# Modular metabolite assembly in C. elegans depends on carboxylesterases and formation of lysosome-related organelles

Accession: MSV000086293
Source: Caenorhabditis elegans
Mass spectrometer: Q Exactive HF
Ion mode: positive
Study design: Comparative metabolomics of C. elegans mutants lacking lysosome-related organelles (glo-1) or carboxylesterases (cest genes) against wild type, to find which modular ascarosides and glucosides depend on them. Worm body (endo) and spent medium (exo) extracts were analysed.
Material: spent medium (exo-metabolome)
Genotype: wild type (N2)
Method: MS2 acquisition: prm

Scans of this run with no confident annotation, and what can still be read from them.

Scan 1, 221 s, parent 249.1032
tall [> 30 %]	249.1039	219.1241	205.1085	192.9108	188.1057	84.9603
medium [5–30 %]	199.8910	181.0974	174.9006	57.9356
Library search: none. Formula: undetermined.

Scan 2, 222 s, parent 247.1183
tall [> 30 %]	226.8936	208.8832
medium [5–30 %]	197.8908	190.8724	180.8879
Reads as inorganic or metal-containing ion. Confidence 0.80.

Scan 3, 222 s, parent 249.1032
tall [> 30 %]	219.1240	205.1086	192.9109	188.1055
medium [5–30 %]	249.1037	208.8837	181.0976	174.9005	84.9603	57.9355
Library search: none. Formula: undetermined.

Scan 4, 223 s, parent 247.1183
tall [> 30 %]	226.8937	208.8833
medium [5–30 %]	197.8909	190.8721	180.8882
Reads as inorganic or metal-containing ion. Confidence 0.80.

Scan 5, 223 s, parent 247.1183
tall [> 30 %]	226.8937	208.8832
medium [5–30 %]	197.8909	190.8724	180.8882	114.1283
Reads as inorganic or metal-containing ion. Confidence 0.80.

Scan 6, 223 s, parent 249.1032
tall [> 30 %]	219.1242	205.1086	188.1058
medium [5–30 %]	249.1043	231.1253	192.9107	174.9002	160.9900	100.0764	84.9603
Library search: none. Formula: undetermined. By mass alone: 100.0764 C5H10NO+.

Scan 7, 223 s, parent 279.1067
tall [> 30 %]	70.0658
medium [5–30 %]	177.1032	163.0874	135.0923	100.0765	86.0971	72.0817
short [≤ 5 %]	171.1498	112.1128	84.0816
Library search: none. Formula: undetermined. By mass alone: 100.0765 C5H10NO+, 86.0971 C5H12N+, 70.0658 C4H8N+. Possible markers: 86.0971 (leucine or isoleucine immonium), 70.0658 (proline immonium).

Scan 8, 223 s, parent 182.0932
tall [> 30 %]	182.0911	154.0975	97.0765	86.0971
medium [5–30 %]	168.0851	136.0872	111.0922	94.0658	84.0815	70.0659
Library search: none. Formula: undetermined. Losses from the precursor: CH2O2 to 136.0872. By mass alone: 154.0975 C7H12N3O+, 136.0872 C7H10N3+, 111.0922 C6H11N2+, 97.0765 C5H9N2+, 94.0658 C6H8N+, 86.0971 C5H12N+, 84.0815 C5H10N+, 70.0659 C4H8N+. Possible markers: 86.0971 (leucine or isoleucine immonium), 84.0815 (lysine or pipecolate immonium), 70.0659 (proline immonium).

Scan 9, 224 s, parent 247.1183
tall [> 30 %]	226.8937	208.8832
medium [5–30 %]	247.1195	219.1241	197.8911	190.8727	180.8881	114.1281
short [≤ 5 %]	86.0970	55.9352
Reads as inorganic or metal-containing ion. This scan alone may not settle the call. Confidence 0.78.

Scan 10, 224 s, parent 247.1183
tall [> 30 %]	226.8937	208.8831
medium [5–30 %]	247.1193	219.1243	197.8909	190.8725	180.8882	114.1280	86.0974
Reads as inorganic or metal-containing ion. Confidence 0.80.

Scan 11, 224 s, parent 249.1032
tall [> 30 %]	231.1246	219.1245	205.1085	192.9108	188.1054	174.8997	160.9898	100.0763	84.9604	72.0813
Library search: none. Formula: undetermined. By mass alone: 100.0763 C5H10NO+, 72.0813 C4H10N+.

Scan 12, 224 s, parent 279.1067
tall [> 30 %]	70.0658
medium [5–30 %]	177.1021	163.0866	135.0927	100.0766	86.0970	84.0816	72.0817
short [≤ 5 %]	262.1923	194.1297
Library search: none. Formula: undetermined. By mass alone: 86.0970 C5H12N+, 84.0816 C5H10N+, 70.0658 C4H8N+. Possible markers: 86.0970 (leucine or isoleucine immonium), 70.0658 (proline immonium).

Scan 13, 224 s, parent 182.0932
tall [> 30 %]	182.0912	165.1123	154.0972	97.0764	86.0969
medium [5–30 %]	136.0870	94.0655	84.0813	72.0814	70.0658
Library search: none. Formula: undetermined. Losses from the precursor: CH2O2 to 136.0870. By mass alone: 136.0870 C7H10N3+, 97.0764 C5H9N2+, 94.0655 C6H8N+, 86.0969 C5H12N+, 84.0813 C5H10N+, 72.0814 C4H10N+, 70.0658 C4H8N+. Possible markers: 86.0969 (leucine or isoleucine immonium), 84.0813 (lysine or pipecolate immonium).

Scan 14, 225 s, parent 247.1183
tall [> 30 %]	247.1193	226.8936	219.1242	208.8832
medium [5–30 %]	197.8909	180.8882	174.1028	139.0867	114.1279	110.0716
Reads as inorganic or metal-containing ion. This scan alone may not settle the call. Confidence 0.78.

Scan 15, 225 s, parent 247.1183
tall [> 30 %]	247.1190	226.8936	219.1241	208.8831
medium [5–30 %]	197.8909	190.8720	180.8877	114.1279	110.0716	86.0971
Reads as inorganic or metal-containing ion. This scan alone may not settle the call. Confidence 0.78.

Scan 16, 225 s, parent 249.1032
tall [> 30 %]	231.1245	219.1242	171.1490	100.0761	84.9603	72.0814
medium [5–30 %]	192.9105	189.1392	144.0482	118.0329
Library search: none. Formula: undetermined. By mass alone: 100.0761 C5H10NO+, 72.0814 C4H10N+.

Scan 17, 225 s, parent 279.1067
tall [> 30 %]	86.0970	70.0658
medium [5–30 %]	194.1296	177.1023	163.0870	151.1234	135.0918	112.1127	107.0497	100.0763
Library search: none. Formula: undetermined. By mass alone: 107.0497 C7H7O+, 100.0763 C5H10NO+, 86.0970 C5H12N+, 70.0658 C4H8N+. Possible markers: 86.0970 (leucine or isoleucine immonium), 70.0658 (proline immonium).

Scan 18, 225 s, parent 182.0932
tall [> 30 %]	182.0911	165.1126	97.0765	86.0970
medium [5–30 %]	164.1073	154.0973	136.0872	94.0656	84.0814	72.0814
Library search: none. Formula: undetermined. Losses from the precursor: CH2O2 to 136.0872. By mass alone: 154.0973 C7H12N3O+, 136.0872 C7H10N3+, 97.0765 C5H9N2+, 94.0656 C6H8N+, 86.0970 C5H12N+, 84.0814 C5H10N+, 72.0814 C4H10N+. Possible markers: 86.0970 (leucine or isoleucine immonium), 84.0814 (lysine or pipecolate immonium).

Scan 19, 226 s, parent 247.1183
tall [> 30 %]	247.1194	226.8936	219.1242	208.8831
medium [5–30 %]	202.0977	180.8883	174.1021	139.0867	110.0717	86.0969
Reads as inorganic or metal-containing ion. This scan alone may not settle the call. Confidence 0.78.

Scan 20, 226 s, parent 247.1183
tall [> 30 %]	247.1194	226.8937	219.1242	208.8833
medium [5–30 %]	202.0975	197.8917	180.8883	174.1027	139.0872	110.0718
Reads as inorganic or metal-containing ion. This scan alone may not settle the call. Confidence 0.78.

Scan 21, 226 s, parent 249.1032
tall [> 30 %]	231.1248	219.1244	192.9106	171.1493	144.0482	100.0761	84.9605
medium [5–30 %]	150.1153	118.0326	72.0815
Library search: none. Formula: undetermined. By mass alone: 100.0761 C5H10NO+, 72.0815 C4H10N+.

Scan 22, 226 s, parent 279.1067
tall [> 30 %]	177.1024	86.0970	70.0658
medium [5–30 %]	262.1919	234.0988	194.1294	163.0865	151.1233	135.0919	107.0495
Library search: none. Formula: undetermined. By mass alone: 107.0495 C7H7O+, 86.0970 C5H12N+, 70.0658 C4H8N+. Possible markers: 86.0970 (leucine or isoleucine immonium), 70.0658 (proline immonium).

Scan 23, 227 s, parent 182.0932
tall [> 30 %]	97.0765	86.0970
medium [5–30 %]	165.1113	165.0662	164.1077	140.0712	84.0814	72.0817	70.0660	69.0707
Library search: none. Formula: undetermined. By mass alone: 140.0712 C7H10NO2+, 97.0765 C5H9N2+, 86.0970 C5H12N+, 84.0814 C5H10N+, 69.0707 C5H9+. Possible markers: 86.0970 (leucine or isoleucine immonium), 84.0814 (lysine or pipecolate immonium).

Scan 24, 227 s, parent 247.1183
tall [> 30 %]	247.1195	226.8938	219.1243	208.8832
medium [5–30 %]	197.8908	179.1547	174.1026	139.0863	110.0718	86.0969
Reads as inorganic or metal-containing ion. This scan alone may not settle the call. Confidence 0.78.

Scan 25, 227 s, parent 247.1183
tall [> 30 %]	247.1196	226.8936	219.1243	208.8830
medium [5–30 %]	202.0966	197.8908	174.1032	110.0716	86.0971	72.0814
Reads as inorganic or metal-containing ion. This scan alone may not settle the call. Confidence 0.78.

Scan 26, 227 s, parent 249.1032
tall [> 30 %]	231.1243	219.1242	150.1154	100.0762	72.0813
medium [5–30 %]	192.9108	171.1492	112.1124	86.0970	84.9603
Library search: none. Formula: undetermined. By mass alone: 112.1124 C7H14N+, 100.0762 C5H10NO+, 86.0970 C5H12N+, 72.0813 C4H10N+. Possible markers: 86.0970 (leucine or isoleucine immonium).

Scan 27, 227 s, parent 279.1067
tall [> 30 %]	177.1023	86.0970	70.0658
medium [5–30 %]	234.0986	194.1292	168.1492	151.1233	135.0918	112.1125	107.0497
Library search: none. Formula: undetermined. By mass alone: 107.0497 C7H7O+, 86.0970 C5H12N+, 70.0658 C4H8N+. Possible markers: 86.0970 (leucine or isoleucine immonium), 70.0658 (proline immonium).

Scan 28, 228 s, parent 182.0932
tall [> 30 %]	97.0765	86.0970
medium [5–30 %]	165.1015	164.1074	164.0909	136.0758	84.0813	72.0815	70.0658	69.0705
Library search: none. Formula: undetermined. By mass alone: 136.0758 C8H10NO+, 97.0765 C5H9N2+, 86.0970 C5H12N+, 84.0813 C5H10N+, 72.0815 C4H10N+, 70.0658 C4H8N+, 69.0705 C5H9+. Possible markers: 86.0970 (leucine or isoleucine immonium), 84.0813 (lysine or pipecolate immonium).

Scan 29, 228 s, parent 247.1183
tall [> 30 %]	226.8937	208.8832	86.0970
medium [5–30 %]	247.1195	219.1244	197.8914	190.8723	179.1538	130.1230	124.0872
Reads as inorganic or metal-containing ion. This scan alone may not settle the call. Confidence 0.78.

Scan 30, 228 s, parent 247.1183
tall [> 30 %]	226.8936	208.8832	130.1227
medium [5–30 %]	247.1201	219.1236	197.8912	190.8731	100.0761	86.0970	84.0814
Reads as inorganic or metal-containing ion. This scan alone may not settle the call. Confidence 0.78.
